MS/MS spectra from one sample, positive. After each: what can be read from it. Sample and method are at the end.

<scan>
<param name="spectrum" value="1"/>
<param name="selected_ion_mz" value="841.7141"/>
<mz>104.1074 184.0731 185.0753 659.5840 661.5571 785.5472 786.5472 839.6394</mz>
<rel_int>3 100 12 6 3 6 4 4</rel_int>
<assignment>"" "" "" "C38H80N2O4P+ (C11H18O2 lost)" "" "" "" ""</assignment>
</scan>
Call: Likely the lipid SM 44:2;O2 (C49H97N2O6P, [M+H]+). (p = 0.74). It comes off at 10.0 min.

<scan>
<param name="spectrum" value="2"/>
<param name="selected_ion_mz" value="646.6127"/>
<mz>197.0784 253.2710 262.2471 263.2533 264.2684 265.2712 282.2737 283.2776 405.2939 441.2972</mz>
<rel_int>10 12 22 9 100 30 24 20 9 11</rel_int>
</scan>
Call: Composition C42H80NO3+; not identified further. A better scan would help confirm this. Some main peaks are unassigned, so the spectrum may be mixed. It comes off at 11.6 min.

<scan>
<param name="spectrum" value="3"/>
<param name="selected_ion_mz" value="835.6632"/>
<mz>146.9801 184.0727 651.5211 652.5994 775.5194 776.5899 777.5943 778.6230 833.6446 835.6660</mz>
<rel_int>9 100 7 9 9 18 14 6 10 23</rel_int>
<assignment>"" "" "C38H72N2O4P+ (C9H21NaO2 lost)" "" "" "C44H84NNaO6P+ (C3H9N lost)" "" "" "" "C47H93N2NaO6P+ (precursor)"</assignment>
</scan>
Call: Tentative composition C47H93N2NaO6P+. Likely class: Sphingolipids. (p = 0.74). It comes off at 11.7 min.

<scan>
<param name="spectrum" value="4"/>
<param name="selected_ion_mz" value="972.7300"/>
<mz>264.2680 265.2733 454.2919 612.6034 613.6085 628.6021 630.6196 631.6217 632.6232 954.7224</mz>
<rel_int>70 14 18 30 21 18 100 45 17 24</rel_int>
<assignment>"C18H34N+" "" "C28H40NO4+" "" "C39H81O4+" "C42H78NO2+" "" "" "" "C54H100NO12+ (H2O lost)"</assignment>
</scan>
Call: Composition C54H102NO13+; not identified further. Likely class: Sphingolipids. (p = 0.99). It comes off at 6.7 min.

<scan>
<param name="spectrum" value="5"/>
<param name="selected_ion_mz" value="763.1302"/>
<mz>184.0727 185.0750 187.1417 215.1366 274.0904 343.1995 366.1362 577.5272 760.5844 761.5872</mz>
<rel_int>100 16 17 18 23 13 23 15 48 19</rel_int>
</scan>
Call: No annotation. It comes off at 6.4 min.

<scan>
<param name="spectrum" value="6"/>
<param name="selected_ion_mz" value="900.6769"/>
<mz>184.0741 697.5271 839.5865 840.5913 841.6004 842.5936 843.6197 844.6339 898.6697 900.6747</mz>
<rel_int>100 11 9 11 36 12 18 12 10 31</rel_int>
<assignment>"" "C42H75NaO4P+" "" "" "" "" "C49H89NaO7P+ (C3H7N lost)" "" "" "C52H96NNaO7P+ (precursor)"</assignment>
</scan>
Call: Tentative composition C52H96NNaO7P+. Another ion of the same compound would help confirm this. (p = 0.77). It comes off at 13.3 min.

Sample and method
Organism or sample type: Homo sapiens
Mass spectrometer: maXis
Preparation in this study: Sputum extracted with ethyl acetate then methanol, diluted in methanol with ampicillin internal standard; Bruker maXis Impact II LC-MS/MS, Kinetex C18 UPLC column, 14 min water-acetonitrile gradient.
Clinical group: cystic fibrosis
Extract: ethyl acetate and methanol
Material: sputum
Method: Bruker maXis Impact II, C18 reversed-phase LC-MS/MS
Title: Longitudinal CF Sputum Samples
Repository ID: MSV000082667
